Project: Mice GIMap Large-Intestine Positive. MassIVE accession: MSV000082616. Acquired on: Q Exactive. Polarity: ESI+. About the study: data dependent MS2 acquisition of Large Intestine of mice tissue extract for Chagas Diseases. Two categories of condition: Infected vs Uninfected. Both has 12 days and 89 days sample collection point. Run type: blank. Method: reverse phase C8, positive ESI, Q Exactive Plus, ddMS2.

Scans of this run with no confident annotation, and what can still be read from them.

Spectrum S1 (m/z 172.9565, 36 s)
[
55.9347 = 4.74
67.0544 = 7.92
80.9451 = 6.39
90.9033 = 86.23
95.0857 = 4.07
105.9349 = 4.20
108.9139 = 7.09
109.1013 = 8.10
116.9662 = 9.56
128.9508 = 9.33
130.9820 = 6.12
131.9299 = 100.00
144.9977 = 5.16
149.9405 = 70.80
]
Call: Likely inorganic or metal-containing ion. Confidence 0.80.

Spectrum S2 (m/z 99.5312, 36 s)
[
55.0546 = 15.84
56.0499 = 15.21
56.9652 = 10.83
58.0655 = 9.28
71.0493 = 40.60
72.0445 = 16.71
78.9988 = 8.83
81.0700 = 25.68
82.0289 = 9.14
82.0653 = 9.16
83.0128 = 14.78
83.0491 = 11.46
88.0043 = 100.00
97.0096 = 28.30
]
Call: Formula: undetermined. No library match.

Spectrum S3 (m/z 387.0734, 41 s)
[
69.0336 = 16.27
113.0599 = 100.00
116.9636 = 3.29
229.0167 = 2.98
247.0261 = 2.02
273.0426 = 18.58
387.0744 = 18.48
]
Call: Small ions: 113.0599 C6H9O2+, 69.0336 C4H5O+. Formula: undetermined. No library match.

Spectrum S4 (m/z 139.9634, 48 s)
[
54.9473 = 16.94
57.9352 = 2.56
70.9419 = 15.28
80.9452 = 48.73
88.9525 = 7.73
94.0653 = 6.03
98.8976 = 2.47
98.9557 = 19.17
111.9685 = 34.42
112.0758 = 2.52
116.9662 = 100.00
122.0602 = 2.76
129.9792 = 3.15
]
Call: Likely inorganic or metal-containing ion. Confidence 0.80.

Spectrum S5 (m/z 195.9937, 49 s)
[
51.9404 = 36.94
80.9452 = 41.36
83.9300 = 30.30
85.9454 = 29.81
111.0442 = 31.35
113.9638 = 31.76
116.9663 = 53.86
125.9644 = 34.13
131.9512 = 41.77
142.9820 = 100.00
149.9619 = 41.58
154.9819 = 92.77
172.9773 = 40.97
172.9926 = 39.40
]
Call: Likely inorganic or metal-containing ion. Confidence 0.80.

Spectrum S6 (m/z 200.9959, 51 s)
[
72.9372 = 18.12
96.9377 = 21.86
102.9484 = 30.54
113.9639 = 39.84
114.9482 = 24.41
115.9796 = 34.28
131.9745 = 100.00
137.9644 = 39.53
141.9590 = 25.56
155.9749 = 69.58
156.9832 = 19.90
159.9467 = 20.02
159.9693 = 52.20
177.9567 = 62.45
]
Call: Likely inorganic or metal-containing ion. Confidence 0.80.

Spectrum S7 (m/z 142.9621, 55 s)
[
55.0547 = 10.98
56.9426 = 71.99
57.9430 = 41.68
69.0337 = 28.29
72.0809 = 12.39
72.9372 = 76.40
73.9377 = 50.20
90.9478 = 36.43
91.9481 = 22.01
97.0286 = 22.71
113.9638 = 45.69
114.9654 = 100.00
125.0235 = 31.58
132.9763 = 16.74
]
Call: Likely inorganic or metal-containing ion. Confidence 0.80.

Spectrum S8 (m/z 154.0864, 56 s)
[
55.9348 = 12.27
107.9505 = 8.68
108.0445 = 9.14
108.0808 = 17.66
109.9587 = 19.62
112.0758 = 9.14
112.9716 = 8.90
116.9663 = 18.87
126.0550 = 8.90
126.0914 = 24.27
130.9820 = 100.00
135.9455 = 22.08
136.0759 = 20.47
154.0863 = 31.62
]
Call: Ion formula C8H12NO2+; adduct and structure open. Much of the strong signal is not assigned to this ion.

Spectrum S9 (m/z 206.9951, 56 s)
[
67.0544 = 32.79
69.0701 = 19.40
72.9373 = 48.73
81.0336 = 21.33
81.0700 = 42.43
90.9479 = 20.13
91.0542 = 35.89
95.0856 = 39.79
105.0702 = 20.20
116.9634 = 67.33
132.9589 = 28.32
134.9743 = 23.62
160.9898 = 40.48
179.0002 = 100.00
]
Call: Best ion formula, uncertain: C6H10Cl2NaO2+.

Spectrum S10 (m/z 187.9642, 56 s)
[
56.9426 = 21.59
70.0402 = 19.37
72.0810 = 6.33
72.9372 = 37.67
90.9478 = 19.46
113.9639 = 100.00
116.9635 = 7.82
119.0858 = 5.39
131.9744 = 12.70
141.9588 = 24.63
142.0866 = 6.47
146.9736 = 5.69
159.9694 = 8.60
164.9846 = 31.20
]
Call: Likely inorganic or metal-containing ion. Confidence 0.80.

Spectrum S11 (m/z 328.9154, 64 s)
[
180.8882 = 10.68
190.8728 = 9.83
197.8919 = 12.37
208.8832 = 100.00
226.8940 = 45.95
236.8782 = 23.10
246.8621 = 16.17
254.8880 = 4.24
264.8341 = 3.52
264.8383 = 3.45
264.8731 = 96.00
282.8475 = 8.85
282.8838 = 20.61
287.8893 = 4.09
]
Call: Likely inorganic or metal-containing ion. Confidence 0.80.

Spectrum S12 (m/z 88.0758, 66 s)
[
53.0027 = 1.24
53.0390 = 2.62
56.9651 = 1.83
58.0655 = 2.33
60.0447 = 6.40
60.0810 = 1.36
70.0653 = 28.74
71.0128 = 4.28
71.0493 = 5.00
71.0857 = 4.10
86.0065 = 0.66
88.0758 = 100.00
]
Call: C4H10NO+; most likely C4H9NO as [M+H]+. No structure assigned. A better scan would help confirm this. Confidence 0.91.
Possible structures for C4H9NO [M+H]+ (probability): 2-(1-Aziridinyl)ethanol, OCCN1CC1 0.08 | pyrrolidin-3-ol, OC1CCNC1 0.04 | other 0.88
Annotated peaks: 53.0390 C4H5+ (H2O + NH3 lost) | 58.0655 C3H8N+ (CH2O lost) | 60.0447 C2H6NO+ (C2H4 lost) | 60.0810 C3H10N+ (CO lost) | 70.0653 C4H8N+ (H2O lost) | 71.0493 C4H7O+ (NH3 lost) | 88.0758 precursor

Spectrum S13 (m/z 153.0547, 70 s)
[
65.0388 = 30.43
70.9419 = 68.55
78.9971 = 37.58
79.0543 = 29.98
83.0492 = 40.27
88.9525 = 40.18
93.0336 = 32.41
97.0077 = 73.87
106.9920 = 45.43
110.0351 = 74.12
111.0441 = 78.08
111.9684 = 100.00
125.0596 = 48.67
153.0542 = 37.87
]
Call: Ion formula C8H9O3+; adduct and structure open.

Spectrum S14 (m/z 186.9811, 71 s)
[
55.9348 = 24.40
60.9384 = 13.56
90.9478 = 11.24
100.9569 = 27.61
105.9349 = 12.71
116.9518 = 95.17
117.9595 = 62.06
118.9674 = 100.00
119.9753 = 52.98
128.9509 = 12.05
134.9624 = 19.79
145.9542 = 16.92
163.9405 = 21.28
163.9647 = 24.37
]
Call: Likely inorganic or metal-containing ion. Confidence 0.80.

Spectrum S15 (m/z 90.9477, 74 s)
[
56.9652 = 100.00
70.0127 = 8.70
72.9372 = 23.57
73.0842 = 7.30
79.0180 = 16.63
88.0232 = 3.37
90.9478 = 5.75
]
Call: Precursor loses H2O to 72.9372. Formula: undetermined. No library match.

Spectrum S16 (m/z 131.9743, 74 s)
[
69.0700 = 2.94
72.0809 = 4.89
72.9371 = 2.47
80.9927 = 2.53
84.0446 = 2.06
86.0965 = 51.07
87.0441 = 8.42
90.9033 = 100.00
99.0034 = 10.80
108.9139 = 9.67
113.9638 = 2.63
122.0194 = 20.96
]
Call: Formula: undetermined. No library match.

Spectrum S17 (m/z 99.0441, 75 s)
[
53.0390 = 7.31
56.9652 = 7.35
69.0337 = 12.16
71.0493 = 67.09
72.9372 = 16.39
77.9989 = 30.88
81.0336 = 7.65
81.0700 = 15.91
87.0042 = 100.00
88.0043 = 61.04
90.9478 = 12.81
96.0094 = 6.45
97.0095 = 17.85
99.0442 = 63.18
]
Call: Best ion formula, uncertain: C5H7O2+. Much of the strong signal is not assigned to this ion.

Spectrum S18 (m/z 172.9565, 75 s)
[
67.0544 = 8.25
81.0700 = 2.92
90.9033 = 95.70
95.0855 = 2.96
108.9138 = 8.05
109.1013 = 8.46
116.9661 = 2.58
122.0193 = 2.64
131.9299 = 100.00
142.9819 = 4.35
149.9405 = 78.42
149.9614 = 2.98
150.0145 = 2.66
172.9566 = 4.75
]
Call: Likely inorganic or metal-containing ion. Confidence 0.80.

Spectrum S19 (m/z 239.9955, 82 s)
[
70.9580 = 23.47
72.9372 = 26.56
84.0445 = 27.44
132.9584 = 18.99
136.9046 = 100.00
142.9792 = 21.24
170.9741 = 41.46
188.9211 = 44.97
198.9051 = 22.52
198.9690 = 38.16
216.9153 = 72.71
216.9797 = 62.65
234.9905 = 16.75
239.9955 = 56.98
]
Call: Likely inorganic or metal-containing ion. Confidence 0.80.

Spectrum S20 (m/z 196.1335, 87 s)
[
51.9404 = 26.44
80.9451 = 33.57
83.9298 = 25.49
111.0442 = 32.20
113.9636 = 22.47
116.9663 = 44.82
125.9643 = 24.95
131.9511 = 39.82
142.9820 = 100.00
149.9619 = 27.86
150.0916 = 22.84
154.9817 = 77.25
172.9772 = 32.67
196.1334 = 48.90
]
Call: Best ion formula, uncertain: C11H18NO2+. Much of the strong signal is not assigned to this ion.

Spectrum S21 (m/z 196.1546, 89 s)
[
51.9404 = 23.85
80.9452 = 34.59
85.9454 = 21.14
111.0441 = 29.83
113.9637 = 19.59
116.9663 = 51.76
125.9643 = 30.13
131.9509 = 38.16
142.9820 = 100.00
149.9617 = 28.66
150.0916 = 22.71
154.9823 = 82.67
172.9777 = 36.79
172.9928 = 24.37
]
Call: Formula: undetermined. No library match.

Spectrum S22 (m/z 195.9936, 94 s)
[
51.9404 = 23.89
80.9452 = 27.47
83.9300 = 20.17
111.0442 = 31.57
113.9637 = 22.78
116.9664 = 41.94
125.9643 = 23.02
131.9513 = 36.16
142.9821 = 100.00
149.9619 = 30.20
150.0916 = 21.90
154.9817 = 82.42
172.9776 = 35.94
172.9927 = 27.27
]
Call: Likely inorganic or metal-containing ion. Confidence 0.80.

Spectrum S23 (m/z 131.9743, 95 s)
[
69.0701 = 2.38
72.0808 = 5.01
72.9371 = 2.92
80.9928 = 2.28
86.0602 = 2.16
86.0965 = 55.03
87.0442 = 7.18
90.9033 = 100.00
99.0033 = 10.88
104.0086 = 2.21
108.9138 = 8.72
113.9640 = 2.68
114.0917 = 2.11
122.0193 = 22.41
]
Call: Formula: undetermined. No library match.

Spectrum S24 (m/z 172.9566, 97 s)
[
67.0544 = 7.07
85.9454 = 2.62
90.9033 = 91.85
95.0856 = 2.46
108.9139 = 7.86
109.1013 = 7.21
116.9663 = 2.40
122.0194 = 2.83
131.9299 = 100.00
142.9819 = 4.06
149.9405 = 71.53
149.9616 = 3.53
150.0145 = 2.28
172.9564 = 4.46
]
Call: Likely inorganic or metal-containing ion. Confidence 0.80.

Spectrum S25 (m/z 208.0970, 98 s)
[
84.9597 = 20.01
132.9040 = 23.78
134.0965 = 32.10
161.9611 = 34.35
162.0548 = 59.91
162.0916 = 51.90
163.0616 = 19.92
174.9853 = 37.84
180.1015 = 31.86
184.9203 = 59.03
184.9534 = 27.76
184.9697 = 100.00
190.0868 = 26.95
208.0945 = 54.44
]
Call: Precursor loses CO to 180.1015, CH2O2 to 162.0916, C2H6O to 162.0548, C2H2O3 to 134.0965. Small ions: 134.0965 C9H12N+. Formula: undetermined. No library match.

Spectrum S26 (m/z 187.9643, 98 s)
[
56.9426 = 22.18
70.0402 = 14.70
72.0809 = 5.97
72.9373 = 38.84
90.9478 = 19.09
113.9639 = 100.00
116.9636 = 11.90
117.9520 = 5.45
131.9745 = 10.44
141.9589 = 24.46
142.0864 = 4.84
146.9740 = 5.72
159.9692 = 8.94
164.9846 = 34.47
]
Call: Likely inorganic or metal-containing ion. Confidence 0.80.

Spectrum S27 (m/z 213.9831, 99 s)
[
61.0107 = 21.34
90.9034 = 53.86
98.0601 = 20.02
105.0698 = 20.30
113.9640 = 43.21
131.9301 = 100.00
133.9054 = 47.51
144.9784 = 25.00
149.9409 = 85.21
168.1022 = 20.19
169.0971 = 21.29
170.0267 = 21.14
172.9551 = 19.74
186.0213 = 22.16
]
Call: Likely inorganic or metal-containing ion. A better scan would help confirm this. Confidence 0.78.

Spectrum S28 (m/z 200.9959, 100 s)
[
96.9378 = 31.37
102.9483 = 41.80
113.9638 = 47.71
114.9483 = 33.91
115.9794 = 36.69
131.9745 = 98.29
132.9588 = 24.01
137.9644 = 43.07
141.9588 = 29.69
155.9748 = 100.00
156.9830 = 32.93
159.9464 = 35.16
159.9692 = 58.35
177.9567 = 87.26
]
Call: Likely inorganic or metal-containing ion. Confidence 0.80.

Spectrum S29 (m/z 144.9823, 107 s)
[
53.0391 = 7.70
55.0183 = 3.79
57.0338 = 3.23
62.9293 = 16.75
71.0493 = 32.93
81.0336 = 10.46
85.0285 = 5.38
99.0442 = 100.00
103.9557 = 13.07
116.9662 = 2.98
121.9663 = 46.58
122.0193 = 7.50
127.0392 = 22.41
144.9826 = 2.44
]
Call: Formula: undetermined. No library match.
